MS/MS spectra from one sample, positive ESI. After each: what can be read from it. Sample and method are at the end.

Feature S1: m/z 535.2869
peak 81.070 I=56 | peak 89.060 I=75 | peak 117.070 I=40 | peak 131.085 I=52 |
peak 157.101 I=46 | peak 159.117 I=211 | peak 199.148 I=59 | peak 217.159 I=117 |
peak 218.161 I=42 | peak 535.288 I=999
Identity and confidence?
Small ions: 159.117 C12H15+, 157.101 C12H13+, 131.085 C10H11+, 117.070 C9H9+, 89.060 C4H9O2+, 81.070 C6H9+. Commonly read as 89.060 (polyethylene glycol unit), though other structures fit. Ranked ion formulas (unconfirmed): C24H43N2O11+ (score 0.27, explains 95%). It comes off at 5.2 min.

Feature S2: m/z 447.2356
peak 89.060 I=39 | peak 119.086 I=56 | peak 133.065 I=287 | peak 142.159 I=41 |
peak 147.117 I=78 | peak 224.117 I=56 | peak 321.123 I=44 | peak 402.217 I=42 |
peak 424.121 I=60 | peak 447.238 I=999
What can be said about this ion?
Small ions: 147.117 C11H15+, 142.159 C9H20N+, 119.086 C9H11+, 89.060 C4H9O2+. It comes off at 5.1 min.

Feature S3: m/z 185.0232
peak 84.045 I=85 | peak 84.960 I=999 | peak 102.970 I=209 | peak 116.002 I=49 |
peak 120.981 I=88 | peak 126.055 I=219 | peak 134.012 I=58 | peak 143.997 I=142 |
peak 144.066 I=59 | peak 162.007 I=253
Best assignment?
Likely calcium adduct ion: CaC5H9N2O3+. Estimated probability 0.68. It comes off at 5.1 min.

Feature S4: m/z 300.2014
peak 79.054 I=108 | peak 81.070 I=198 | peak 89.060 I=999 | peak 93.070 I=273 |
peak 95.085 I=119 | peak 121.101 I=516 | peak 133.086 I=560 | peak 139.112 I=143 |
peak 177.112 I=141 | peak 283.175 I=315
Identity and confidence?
Tentative composition C12H30NO7+. Estimated probability 0.86. It comes off at 4.9 min.
Structure candidates for C12H26O7 [M+NH4]+, most likely first: Hexaethylene glycol, OCCOCCOCCOCCOCCOCCO 0.30; none of these 0.70
Fragment ions: 79.054 C6H7+; 81.070 C6H9+; 89.060 C4H9O2+; 93.070 C7H9+; 95.085 C7H11+; 121.101 C9H13+ (loss of C3H17NO7); 139.112 C9H15O+ (loss of C3H15NO6); 283.175 C12H27O7+ (loss of NH3)

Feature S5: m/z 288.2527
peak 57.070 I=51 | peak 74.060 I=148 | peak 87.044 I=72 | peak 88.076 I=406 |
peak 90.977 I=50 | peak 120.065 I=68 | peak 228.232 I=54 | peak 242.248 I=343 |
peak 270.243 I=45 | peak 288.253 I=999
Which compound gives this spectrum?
Ion C16H34NO3+, likely [M+H]+ of C16H33NO3; structure open. Likely class: Carboxylic acids and derivatives. Estimated probability 0.96. It comes off at 5.1 min.
Structure candidates for C16H33NO3 [M+H]+, most likely first: 2-[dodecyl(2-hydroxyethyl)amino]acetic acid, CCCCCCCCCCCCN(CCO)CC(=O)O 0.25; none of these 0.75
Fragment ions: 57.070 C4H9+; 74.060 C3H8NO+; 87.044 C4H7O2+; 88.076 C4H10NO+; 120.065 C4H10NO3+ (loss of C12H24); 228.232 C14H30NO+ (loss of C2H4O2); 242.248 C15H32NO+ (loss of CH2O2); 270.243 C16H32NO2+ (loss of H2O); 288.253 precursor

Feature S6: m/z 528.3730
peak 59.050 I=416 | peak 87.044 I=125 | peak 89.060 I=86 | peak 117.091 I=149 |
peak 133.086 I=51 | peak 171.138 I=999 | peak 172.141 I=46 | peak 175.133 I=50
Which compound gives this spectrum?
Tentatively CCCCCCCC(=O)OCCOCCOCCOCCOCCOCCOCCOCCOC (C25H50O10, [M+NH4]+). Estimated probability 0.53. It comes off at 5.2 min.
Structure candidates for C25H50O10 [M+NH4]+, most likely first: CCCCCCCC(=O)OCCOCCOCCOCCOCCOCCOCCOCCOC 0.53; none of these 0.47
Fragment ions: 59.050 C3H7O+; 87.044 C4H7O2+; 89.060 C4H9O2+; 117.091 C6H13O2+; 171.138 C10H19O2+; 175.133 C9H19O3+

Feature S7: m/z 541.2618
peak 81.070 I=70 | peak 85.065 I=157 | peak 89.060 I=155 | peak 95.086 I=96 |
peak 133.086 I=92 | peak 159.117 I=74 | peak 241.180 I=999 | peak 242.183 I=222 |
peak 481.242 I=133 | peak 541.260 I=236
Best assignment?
Tentative composition C27H41O11+. This scan alone may not settle the call. Estimated probability 0.67. It comes off at 5.0 min.
Fragment ions: 81.070 C6H9+; 85.065 C5H9O+; 89.060 C4H9O2+; 95.086 C7H11+; 159.117 C12H15+; 241.180 C14H25O3+; 481.242 C25H37O9+ (loss of C2H4O2); 541.260 precursor

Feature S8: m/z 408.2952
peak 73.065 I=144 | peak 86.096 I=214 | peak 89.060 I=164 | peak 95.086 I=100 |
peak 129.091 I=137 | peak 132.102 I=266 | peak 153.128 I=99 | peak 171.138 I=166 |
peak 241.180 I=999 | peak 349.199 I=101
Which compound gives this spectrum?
Small ions: 171.138 C10H19O2+, 153.128 C10H17O+, 132.102 C6H14NO2+, 129.091 C7H13O2+, 95.086 C7H11+, 89.060 C4H9O2+, 86.096 C5H12N+, 73.065 C4H9O+. Commonly read as 89.060 (polyethylene glycol unit), 86.096 (leucine or isoleucine immonium), though other structures fit. Ranked ion formulas (unconfirmed): C20H42NO7+ (score 0.24, explains 74%). It comes off at 5.0 min.

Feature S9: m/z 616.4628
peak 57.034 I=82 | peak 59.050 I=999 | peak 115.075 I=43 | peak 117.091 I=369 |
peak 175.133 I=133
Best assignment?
[M+NH4]+ of C30H62O11, probably PPG (10), CC(O)COC(C)COC(C)COC(C)COC(C)COC(C)COC(C)COC(C)COC(C)COC(C)CO. Estimated probability 0.81. It comes off at 5.1 min.
Structure candidates for C30H62O11 [M+NH4]+, most likely first: PPG (10), CC(O)COC(C)COC(C)COC(C)COC(C)COC(C)COC(C)COC(C)COC(C)COC(C)CO 0.81; CC(O)COC(C)COC(C)COC(C)COC(C)COCC(C)OCC(C)OCC(C)OCC(C)OCC(C)O 0.06; none of these 0.13
Fragment ions: 57.034 C3H5O+; 59.050 C3H7O+; 115.075 C6H11O2+; 117.091 C6H13O2+; 175.133 C9H19O3+

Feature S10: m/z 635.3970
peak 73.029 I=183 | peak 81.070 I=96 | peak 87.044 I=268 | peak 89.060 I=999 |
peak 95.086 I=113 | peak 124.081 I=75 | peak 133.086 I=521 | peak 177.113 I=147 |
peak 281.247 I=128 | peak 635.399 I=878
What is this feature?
Small ions: 95.086 C7H11+, 89.060 C4H9O2+, 87.044 C4H7O2+, 81.070 C6H9+, 73.029 C3H5O2+. Commonly read as 89.060 (polyethylene glycol unit), though other structures fit. It comes off at 4.9 min.

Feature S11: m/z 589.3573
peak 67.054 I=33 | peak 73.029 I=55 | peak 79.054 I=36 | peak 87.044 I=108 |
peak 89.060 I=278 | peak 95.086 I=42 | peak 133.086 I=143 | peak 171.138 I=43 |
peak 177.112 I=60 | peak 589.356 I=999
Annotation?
Ranked ion formulas (unconfirmed): C30H53O11+ (score 0.82, explains 94%). Top candidate: [M+H]+ of C30H52O11. Under C30H53O11+: peaks explained: 177.112 C8H17O4+, 171.138 C10H19O2+, 95.086 C7H11+, 89.060 C4H9O2+, 87.044 C4H7O2+, 79.054 C6H7+, 73.029 C3H5O2+, 67.054 C5H7+. It comes off at 5.1 min.

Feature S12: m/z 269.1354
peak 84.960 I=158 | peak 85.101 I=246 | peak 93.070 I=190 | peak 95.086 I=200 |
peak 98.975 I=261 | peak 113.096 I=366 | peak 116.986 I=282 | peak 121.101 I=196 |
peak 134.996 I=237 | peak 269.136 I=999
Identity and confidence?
Tentative composition C12H22NaO5+. The call may need more than this one scan. Estimated probability 0.64. It comes off at 5.0 min.
Fragment ions: 85.101 C6H13+ (loss of C6H9NaO5); 93.070 C7H9+ (loss of C5H13NaO5); 95.086 C7H11+ (loss of C5H11NaO5); 113.096 C7H13O+ (loss of C5H9NaO4); 121.101 C9H13+ (loss of C3H9NaO5); 269.136 precursor

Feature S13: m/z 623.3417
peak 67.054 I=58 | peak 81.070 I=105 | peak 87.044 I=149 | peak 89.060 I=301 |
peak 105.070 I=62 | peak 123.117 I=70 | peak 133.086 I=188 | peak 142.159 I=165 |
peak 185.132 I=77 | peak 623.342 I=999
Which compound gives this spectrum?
Tentative composition C33H51O11+. The call may need more than this one scan. Estimated probability 0.57. It comes off at 5.2 min.
Fragment ions: 67.054 C5H7+; 81.070 C6H9+; 87.044 C4H7O2+; 89.060 C4H9O2+; 105.070 C8H9+; 123.117 C9H15+; 185.132 C14H17+; 623.342 precursor

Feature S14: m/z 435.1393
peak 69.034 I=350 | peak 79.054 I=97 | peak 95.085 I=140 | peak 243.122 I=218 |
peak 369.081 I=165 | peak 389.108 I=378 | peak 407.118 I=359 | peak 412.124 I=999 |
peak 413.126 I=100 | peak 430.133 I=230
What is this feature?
Small ions: 95.085 C7H11+, 79.054 C6H7+, 69.034 C4H5O+. It comes off at 5.2 min.

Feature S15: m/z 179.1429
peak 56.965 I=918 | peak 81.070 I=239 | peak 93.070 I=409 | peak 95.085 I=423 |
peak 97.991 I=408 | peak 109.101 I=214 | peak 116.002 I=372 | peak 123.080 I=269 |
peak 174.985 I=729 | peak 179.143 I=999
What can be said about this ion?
The ion is C12H19O+. Estimated probability 1.00. It comes off at 5.2 min.
Fragment ions: 81.070 C6H9+ (loss of C6H10O); 93.070 C7H9+ (loss of C5H10O); 95.085 C7H11+ (loss of C5H8O); 109.101 C8H13+ (loss of C4H6O); 123.080 C8H11O+ (loss of C4H8); 179.143 precursor

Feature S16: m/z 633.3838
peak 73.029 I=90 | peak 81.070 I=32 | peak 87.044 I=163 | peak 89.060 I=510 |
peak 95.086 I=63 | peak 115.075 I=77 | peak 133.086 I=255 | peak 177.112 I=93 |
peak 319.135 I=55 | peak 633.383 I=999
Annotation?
Ion C30H58NaO12+, likely [M+Na]+ of C30H58O12; structure open. This ion alone may not settle the call. Estimated probability 0.74. It comes off at 5.1 min.
Fragment ions: 73.029 C3H5O2+; 81.070 C6H9+; 87.044 C4H7O2+; 89.060 C4H9O2+; 95.086 C7H11+; 115.075 C6H11O2+; 177.112 C8H17O4+; 633.383 precursor

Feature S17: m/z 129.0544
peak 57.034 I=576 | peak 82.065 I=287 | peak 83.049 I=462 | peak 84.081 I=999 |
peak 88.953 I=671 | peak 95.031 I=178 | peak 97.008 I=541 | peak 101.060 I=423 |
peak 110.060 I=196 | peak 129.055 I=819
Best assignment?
Precursor loses CO to 101.060, CH2O2 to 83.049. Small ions: 101.060 C5H9O2+, 83.049 C5H7O+, 57.034 C3H5O+. It comes off at 5.0 min.

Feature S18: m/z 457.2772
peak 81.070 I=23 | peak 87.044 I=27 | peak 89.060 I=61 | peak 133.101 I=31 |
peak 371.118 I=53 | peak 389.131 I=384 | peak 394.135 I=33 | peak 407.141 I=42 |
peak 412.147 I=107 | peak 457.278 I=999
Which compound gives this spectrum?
Tentative composition C22H42NaO8+. This ion alone may not settle the call. It comes off at 5.0 min.

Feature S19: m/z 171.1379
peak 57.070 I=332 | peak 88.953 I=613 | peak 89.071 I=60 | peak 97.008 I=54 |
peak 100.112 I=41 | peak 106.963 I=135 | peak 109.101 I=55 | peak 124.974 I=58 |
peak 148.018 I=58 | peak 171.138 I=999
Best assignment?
The ion is C10H19O2+. It comes off at 4.9 min.

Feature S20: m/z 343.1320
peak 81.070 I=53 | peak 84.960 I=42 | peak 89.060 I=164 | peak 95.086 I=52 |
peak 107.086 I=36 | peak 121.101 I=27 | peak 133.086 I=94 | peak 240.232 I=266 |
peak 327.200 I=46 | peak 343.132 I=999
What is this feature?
Small ions: 121.101 C9H13+, 107.086 C8H11+, 95.086 C7H11+, 89.060 C4H9O2+, 81.070 C6H9+. Commonly read as 89.060 (polyethylene glycol unit), though other structures fit. It comes off at 5.1 min.

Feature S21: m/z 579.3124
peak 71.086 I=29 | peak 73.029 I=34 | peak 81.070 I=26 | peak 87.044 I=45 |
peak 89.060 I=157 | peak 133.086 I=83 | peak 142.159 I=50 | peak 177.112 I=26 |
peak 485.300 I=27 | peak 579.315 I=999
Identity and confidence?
Ranked ion formulas (unconfirmed): C26H47N2O12+ (score 0.73, explains 97%). Under C26H47N2O12+: peaks explained: 177.112 C8H17O4+, 142.159 C9H20N+, 89.060 C4H9O2+, 87.044 C4H7O2+, 81.070 C6H9+, 73.029 C3H5O2+, 71.086 C5H11+. It comes off at 5.2 min.

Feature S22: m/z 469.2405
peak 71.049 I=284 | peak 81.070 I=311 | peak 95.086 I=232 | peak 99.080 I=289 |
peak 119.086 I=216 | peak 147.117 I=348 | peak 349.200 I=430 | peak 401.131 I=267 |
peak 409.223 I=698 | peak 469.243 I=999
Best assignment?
Tentative composition C22H38NaO9+. This ion alone may not settle the call. Estimated probability 0.73. It comes off at 5.0 min.
Fragment ions: 71.049 C4H7O+; 81.070 C6H9+; 95.086 C7H11+; 99.080 C6H11O+; 119.086 C9H11+; 147.117 C11H15+; 349.200 C20H29O5+ (loss of C2H9NaO4); 409.223 C22H33O7+ (loss of H5NaO2); 469.243 precursor

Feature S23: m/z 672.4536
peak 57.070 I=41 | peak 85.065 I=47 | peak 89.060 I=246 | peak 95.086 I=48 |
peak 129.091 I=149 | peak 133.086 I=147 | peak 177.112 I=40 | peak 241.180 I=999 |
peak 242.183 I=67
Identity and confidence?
Ion C32H66NO13+, likely [M+NH4]+ of C32H62O13; structure open. Estimated probability 0.85. It comes off at 5.1 min.
Fragment ions: 57.070 C4H9+; 85.065 C5H9O+; 89.060 C4H9O2+; 95.086 C7H11+; 129.091 C7H13O2+; 177.112 C8H17O4+; 241.180 C14H25O3+

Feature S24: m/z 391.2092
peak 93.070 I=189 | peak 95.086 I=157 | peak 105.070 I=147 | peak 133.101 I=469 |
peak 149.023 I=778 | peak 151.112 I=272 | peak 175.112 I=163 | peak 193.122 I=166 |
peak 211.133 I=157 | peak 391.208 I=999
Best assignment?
Tentative composition C20H32NaO6+. This scan alone may not settle the call. Estimated probability 0.84. It comes off at 4.9 min.
Fragment ions: 93.070 C7H9+; 95.086 C7H11+; 105.070 C8H9+; 149.023 C8H5O3+; 151.112 C10H15O+; 175.112 C12H15O+; 193.122 C12H17O2+ (loss of C8H15NaO4); 211.133 C12H19O3+ (loss of C8H13NaO3); 391.208 precursor

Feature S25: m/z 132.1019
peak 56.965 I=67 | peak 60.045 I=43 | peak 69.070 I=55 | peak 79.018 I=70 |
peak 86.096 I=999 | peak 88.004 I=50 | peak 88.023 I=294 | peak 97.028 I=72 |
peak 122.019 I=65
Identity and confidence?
[M+H]+ of C6H13NO2; a weak lead is Leucine, CC(C)CC(N)C(=O)O or something close to it. Estimated probability 0.50. It comes off at 5.0 min.
Structure candidates for C6H13NO2 [M+H]+, most likely first: Leucine, CC(C)CC(N)C(=O)O 0.50; Isoleucine, CCC(C)C(N)C(=O)O 0.08; Norleucine, CCCCC(N)C(=O)O 0.03; none of these 0.39
Fragment ions: 60.045 C2H6NO+ (loss of C4H8O); 69.070 C5H9+ (loss of CH5NO2); 86.096 C5H12N+ (loss of CH2O2)

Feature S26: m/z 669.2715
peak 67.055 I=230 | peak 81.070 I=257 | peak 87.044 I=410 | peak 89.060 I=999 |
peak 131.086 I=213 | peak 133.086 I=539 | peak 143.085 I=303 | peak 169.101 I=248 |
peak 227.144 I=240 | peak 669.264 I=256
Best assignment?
Tentative composition C30H46NaO15+. This ion alone may not settle the call. Estimated probability 0.74. It comes off at 5.1 min.
Fragment ions: 67.055 C5H7+; 81.070 C6H9+; 87.044 C4H7O2+; 89.060 C4H9O2+; 131.086 C10H11+; 143.085 C11H11+; 169.101 C13H13+; 227.144 C16H19O+

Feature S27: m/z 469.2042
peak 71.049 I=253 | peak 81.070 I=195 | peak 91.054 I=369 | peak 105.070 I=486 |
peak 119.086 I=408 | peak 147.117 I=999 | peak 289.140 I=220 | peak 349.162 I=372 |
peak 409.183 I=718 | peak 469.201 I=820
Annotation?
Precursor loses C2H4O2 to 409.183, C6H12O6 to 289.140. Small ions: 147.117 C11H15+, 119.086 C9H11+, 105.070 C8H9+, 91.054 C7H7+, 81.070 C6H9+, 71.049 C4H7O+. Commonly read as 91.054 (benzyl or tropylium), though other structures fit. Ranked ion formulas (unconfirmed): C21H34NaO10+ (score 0.41, explains 92%). It comes off at 5.0 min.

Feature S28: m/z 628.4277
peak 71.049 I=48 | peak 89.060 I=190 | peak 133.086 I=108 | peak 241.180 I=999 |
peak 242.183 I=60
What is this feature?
Ion C30H62NO12+, likely [M+NH4]+ of C30H58O12; structure open. Estimated probability 0.85. It comes off at 5.1 min.
Fragment ions: 71.049 C4H7O+; 89.060 C4H9O2+; 241.180 C14H25O3+

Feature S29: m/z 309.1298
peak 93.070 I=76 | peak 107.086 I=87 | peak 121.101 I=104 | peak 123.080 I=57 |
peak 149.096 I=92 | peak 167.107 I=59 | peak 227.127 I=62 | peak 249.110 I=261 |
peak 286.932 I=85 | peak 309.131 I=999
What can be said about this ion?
Ion C14H22NaO6+, likely [M+Na]+ of C14H22O6; structure open. Estimated probability 0.72. It comes off at 5.1 min.
Fragment ions: 93.070 C7H9+; 107.086 C8H11+; 121.101 C9H13+ (loss of C5H9NaO6); 123.080 C8H11O+ (loss of C6H11NaO5); 149.096 C10H13O+ (loss of C4H9NaO5); 167.107 C10H15O2+ (loss of C4H7NaO4); 227.127 C12H19O4+ (loss of C2H3NaO2); 249.110 C12H18NaO4+ (loss of C2H4O2); 309.131 precursor

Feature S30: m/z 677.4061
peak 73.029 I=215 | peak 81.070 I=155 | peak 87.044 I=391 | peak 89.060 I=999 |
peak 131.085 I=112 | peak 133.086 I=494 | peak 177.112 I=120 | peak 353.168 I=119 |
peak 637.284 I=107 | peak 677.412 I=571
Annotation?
Small ions: 131.085 C10H11+, 89.060 C4H9O2+, 87.044 C4H7O2+, 81.070 C6H9+, 73.029 C3H5O2+. Commonly read as 89.060 (polyethylene glycol unit), though other structures fit. It comes off at 5.2 min.

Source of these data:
Source: Homo sapiens
Mass spectrometer: Q Exactive
Study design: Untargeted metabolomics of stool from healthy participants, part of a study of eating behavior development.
Clinical group: healthy
Extract: ethanol-water (9:1)
Method: C18 RP-UHPLC, Q Exactive, positive mode
Material: stool
Project: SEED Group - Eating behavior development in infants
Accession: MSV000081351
